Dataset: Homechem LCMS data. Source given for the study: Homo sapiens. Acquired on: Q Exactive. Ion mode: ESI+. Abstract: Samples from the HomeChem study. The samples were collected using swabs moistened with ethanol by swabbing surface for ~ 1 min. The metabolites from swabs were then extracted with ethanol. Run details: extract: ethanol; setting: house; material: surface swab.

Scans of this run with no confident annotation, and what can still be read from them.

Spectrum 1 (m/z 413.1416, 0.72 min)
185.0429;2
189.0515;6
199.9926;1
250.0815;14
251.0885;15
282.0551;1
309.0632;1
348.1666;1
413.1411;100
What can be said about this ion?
[M+Na]+ of C17H26O10; a weak lead is COc1cc(CC(O)CO)cc(OC)c1OC1OC(CO)C(O)C(O)C1O or something close to it. Estimated probability 0.62.
Ranked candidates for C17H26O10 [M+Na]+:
- COc1cc(CC(O)CO)cc(OC)c1OC1OC(CO)C(O)C(O)C1O, p=0.62
- other, p=0.38
Peaks:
- 189.0515 = C9H10NaO3+
- 250.0815 = C11H15NaO5+•
- 251.0885 = C11H16NaO5+
- 413.1411 = C17H26NaO10+ (precursor)

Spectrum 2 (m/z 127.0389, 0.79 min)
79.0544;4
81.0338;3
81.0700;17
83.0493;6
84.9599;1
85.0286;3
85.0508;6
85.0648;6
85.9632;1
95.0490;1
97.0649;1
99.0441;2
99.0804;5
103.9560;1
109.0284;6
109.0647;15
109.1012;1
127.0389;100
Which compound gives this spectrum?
Ion formula C6H7O3+; adduct and structure open. A better scan would help confirm this.

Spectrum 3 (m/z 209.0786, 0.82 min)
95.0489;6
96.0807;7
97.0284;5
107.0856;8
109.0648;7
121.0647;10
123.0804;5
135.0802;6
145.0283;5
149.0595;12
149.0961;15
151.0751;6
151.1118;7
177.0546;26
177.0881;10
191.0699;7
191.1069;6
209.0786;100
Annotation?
Ion formula C9H14NaO4+; adduct and structure open. Another ion of the same compound would help confirm this.

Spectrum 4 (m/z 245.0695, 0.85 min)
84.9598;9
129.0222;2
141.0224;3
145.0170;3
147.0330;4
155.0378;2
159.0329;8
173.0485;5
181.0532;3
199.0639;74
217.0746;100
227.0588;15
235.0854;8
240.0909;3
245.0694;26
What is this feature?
Likely metal adduct ion. Estimated probability 0.85.

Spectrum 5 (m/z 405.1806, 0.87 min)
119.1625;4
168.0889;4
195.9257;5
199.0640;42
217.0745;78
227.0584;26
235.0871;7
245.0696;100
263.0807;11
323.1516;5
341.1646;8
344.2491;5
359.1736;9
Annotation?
Ranked ion formulas (unconfirmed): C16H29N4O6S+ (score 0.10, explains 88%). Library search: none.

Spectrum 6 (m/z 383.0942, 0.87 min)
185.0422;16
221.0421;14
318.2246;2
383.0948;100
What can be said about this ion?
C15H20NaO10+; most likely C15H20O10 as [M+Na]+. No structure assigned. Estimated probability 0.72.
Ranked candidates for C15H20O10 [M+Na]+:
- Benzoic acid + 1O, 2MeO, O-Hex, COc1cc(C(=O)OC2OC(CO)C(O)C(O)C2O)cc(OC)c1O, p=0.14
- Glucosyringic acid, COc1cc(C(=O)O)cc(OC)c1OC1OC(CO)C(O)C(O)C1O, p=0.09
- COc1cc(C(=O)OC2OC(CO)C(O)C(O)C2O)cc(O)c1OC, p=0.09
- other, p=0.68
Peaks:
- 185.0422 = C6H10NaO5+
- 221.0421 = C9H10NaO5+
- 383.0948 = C15H20NaO10+ (precursor)

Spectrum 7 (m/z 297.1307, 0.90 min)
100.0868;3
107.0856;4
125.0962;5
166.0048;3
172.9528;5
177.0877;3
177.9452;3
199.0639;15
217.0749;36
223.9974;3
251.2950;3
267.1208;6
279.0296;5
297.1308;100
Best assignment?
Ion formula C13H22NaO6+; adduct and structure open. Another ion of the same compound would help confirm this.

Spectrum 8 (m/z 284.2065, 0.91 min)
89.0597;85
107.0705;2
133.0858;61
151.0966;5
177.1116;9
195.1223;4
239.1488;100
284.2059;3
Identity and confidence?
[M+NH4]+ of C12H26O6; best candidate, uncertain: 3,6,9,12,15-Pentaoxaheptadecan-1-ol, CCOCCOCCOCCOCCOCCO. Class: Organooxygen compounds. Estimated probability 0.55.
Ranked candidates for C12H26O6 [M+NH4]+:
- 3,6,9,12,15-Pentaoxaheptadecan-1-ol, CCOCCOCCOCCOCCOCCO, p=0.55
- other, p=0.45
Peaks:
- 89.0597 = C4H9O2+
- 133.0858 = C6H13O3+
- 151.0966 = C6H15O4+
- 239.1488 = C10H23O6+ (loss of C2H7N)
- 284.2059 = C12H30NO6+ (precursor)

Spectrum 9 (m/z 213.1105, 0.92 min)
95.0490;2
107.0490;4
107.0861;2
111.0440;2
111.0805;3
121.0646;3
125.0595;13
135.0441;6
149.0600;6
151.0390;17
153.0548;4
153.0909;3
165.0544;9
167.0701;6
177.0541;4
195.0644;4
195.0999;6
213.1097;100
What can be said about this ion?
Precursor loses H2O to 195.0999. Small ions: 153.0548 C8H9O3+, 125.0595 C7H9O2+, 121.0646 C8H9O+, 111.0805 C7H11O+, 111.0440 C6H7O2+, 107.0490 C7H7O+, 95.0490 C6H7O+. No confident formula. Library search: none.

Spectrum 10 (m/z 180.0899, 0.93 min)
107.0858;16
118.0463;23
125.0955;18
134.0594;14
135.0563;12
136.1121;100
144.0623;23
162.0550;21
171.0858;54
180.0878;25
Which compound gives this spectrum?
Small ions: 107.0858 C8H11+. No confident formula. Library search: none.

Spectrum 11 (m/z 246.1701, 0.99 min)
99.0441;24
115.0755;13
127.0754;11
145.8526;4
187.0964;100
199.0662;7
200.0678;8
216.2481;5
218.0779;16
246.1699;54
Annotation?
C12H24NO4+; most likely C12H24NO4 as [M]+. No structure assigned. Class: Organonitrogen compounds. Estimated probability 0.90.
Peaks:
- 99.0441 = C5H7O2+
- 115.0755 = C6H11O2+
- 127.0754 = C7H11O2+
- 187.0964 = C9H15O4+ (loss of C3H9N)
- 246.1699 = C12H24NO4+ (precursor)

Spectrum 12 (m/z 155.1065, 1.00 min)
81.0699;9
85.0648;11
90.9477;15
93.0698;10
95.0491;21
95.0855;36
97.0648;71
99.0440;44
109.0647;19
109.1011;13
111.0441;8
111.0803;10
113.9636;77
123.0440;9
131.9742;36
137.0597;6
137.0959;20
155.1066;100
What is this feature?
C9H15O2+; most likely C9H14O2 as [M+H]+. No structure assigned. Estimated probability 0.85.
Peaks:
- 81.0699 = C6H9+ (loss of C3H6O2)
- 85.0648 = C5H9O+ (loss of C4H6O)
- 93.0698 = C7H9+ (loss of C2H6O2)
- 95.0491 = C6H7O+ (loss of C3H8O)
- 95.0855 = C7H11+ (loss of C2H4O2)
- 97.0648 = C6H9O+ (loss of C3H6O)
- 99.0440 = C5H7O2+ (loss of C4H8)
- 109.0647 = C7H9O+ (loss of C2H6O)
- 109.1011 = C8H13+ (loss of CH2O2)
- 111.0441 = C6H7O2+ (loss of C3H8)
- 111.0803 = C7H11O+ (loss of C2H4O)
- 137.0959 = C9H13O+ (loss of H2O)
- 155.1066 = C9H15O2+ (precursor)

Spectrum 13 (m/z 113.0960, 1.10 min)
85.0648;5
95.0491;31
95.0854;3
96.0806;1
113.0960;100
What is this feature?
C7H13O+; most likely C7H12O as [M+H]+. No structure assigned.

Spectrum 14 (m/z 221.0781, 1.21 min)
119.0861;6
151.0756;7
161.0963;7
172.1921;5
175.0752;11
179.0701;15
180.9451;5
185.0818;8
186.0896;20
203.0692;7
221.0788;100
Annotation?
Ion formula probably C10H14NaO4+. A better scan would help confirm this.

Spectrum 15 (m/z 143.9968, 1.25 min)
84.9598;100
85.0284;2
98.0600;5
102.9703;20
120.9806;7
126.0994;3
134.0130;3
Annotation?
Reads as calcium adduct ion (CaC4H5N2Na+). Estimated probability 0.80.

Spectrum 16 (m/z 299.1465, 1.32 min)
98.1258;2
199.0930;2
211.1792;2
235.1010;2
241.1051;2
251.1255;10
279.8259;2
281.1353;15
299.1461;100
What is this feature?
Ion formula probably C13H24NaO6+. Estimated probability 0.56.
Peaks:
- 199.0930 = C8H16NaO4+
- 241.1051 = C10H18NaO5+ (loss of C3H6O)
- 251.1255 = C12H20NaO4+ (loss of CH4O2)
- 281.1353 = C13H22NaO5+ (loss of H2O)
- 299.1461 = C13H24NaO6+ (precursor)

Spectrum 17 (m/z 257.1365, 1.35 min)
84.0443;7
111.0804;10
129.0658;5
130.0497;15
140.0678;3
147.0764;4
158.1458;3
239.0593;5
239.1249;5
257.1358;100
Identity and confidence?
Ion formula probably C11H22NaO5+. A better scan would help confirm this.

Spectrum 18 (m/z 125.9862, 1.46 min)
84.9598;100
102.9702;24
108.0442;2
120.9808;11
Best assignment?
Reads as calcium adduct ion (CaC3H4NO2+). Estimated probability 0.65.

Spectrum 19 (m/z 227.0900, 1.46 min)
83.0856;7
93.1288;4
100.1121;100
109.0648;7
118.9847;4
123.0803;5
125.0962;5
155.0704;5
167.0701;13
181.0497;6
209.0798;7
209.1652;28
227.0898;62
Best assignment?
Ion formula probably C11H15O5+. A better scan would help confirm this.

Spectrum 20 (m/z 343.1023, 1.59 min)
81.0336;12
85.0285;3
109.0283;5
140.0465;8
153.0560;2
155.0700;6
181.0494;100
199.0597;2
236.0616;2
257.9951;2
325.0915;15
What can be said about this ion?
[M+H-H2O]+ of C15H20O10; a weak lead is COc1cc(C(=O)OCC2OC(O)C(O)C(O)C2O)cc(OC)c1O or something close to it. Class: Tannins. Estimated probability 0.59.
Ranked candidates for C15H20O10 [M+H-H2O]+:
- COc1cc(C(=O)OCC2OC(O)C(O)C(O)C2O)cc(OC)c1O, p=0.59
- Benzoic acid + 1O, 2MeO, O-Hex, COc1cc(C(=O)OC2OC(CO)C(O)C(O)C2O)cc(OC)c1O, p=0.05
- other, p=0.36
Peaks:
- 81.0336 = C5H5O+
- 109.0283 = C6H5O2+
- 155.0700 = C8H11O3+
- 181.0494 = C9H9O4+
- 325.0915 = C15H17O8+ (loss of H2O)

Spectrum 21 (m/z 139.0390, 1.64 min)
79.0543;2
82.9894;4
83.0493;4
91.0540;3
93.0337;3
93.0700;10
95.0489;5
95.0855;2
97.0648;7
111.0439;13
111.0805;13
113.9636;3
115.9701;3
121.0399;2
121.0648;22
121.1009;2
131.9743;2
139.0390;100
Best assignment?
Ion formula C7H7O3+; adduct and structure open.

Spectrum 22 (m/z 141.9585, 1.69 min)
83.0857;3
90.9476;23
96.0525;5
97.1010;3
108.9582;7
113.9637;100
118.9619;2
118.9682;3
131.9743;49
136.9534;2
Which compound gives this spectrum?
Likely inorganic or metal-containing ion. Estimated probability 0.80.

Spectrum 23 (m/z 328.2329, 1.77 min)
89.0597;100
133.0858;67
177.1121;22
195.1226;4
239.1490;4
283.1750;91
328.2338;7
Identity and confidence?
[M+NH4]+ of C14H30O7; best candidate, uncertain: CCOCCOCCOCCOCCOCCOCCO. Class: Organooxygen compounds. Estimated probability 0.63.
Ranked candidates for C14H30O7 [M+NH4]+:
- CCOCCOCCOCCOCCOCCOCCO, p=0.63
- other, p=0.37
Peaks:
- 89.0597 = C4H9O2+
- 133.0858 = C6H13O3+
- 177.1121 = C8H17O4+
- 239.1490 = C10H23O6+ (loss of C4H11NO)
- 283.1750 = C12H27O7+ (loss of C2H7N)
- 328.2338 = C14H34NO7+ (precursor)

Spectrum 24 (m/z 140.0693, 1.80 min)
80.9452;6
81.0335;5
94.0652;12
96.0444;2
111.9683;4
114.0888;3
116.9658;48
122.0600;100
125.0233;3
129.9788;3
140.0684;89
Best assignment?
Small ions: 122.0600 C7H8NO+, 94.0652 C6H8N+, 81.0335 C5H5O+. No confident formula. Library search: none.

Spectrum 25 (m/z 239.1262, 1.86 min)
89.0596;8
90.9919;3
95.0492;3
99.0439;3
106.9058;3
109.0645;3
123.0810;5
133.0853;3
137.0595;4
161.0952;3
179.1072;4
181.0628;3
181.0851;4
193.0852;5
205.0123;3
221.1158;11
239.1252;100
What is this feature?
C11H20NaO4+; most likely C11H20O4 as [M+Na]+. No structure assigned. A better scan would help confirm this. Estimated probability 0.84.
Peaks:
- 89.0596 = C4H9O2+
- 95.0492 = C6H7O+
- 99.0439 = C5H7O2+
- 109.0645 = C7H9O+
- 123.0810 = C8H11O+
- 133.0853 = C6H13O3+
- 137.0595 = C8H9O2+
- 161.0952 = C11H13O+ (loss of H7NaO3)
- 179.1072 = C11H15O2+ (loss of H5NaO2)
- 239.1252 = C11H20NaO4+ (precursor)
